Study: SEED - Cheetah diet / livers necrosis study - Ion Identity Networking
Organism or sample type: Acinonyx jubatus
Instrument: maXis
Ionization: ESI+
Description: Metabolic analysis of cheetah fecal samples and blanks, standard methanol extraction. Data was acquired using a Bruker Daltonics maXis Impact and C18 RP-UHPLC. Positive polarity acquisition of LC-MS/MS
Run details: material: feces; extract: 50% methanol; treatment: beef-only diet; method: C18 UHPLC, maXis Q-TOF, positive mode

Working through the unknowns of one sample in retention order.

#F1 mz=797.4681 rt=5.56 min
STRONG (>40%): 441.3747, 423.3618 [C30H47O+], 141.0177 [C6H5O4+], 424.3659
MEDIUM (10-40%): 203.1794 [C15H23+], 442.3715, 217.1953 [C16H25+], 163.0586, 599.3942 [C36H55O7+], 233.1891 [C16H25O+], 383.3327, 189.1640 [C14H21+], 207.1774, 219.1743 [C15H23O+]
Composition C42H69O14+; not identified further. (p = 1.00)

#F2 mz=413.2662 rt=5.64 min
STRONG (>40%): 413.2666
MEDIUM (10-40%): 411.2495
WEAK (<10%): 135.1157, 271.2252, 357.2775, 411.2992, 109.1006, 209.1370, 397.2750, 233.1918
Composition C24H38NaO4+; not identified further. This scan alone may not settle the call.

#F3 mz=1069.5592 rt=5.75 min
STRONG (>40%): 423.3631 [C30H47O+]
MEDIUM (10-40%): 424.3659, 145.0499 [C6H9O4+], 405.3527 [C30H45+], 567.4063
WEAK (<10%): 406.3565, 127.0390 [C6H7O3+], 217.1967, 147.0647 [C6H11O4+], 599.3931 [C36H55O7+], 201.1628, 365.3204 [C27H41+], 581.3865, 441.3753
Likely Soyasaponin bg, CC1=C(O)C(=O)CC(OC2CC(C)(C)CC3C4=CCC5C6(C)CCC(OC7OC(C(=O)O)C(O)C(O)C7OC7OC(CO)C(O)C(O)C7OC7OC(C)C(O)C(O)C7O)C(C)(CO)C6CCC5(C)C4(C)CCC23C)O1 or a close isomer (C54H84O21, [M+H]+). (p = 0.72).
Structure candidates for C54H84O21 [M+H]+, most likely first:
  Soyasaponin bg, CC1=C(O)C(=O)CC(OC2CC(C)(C)CC3C4=CCC5C6(C)CCC(OC7OC(C(=O)O)C(O)C(O)C7OC7OC(CO)C(O)C(O)C7OC7OC(C)C(O)C(O)C7O)C(C)(CO)C6CCC5(C)C4(C)CCC23C)O1 (72%)
  other (28%)
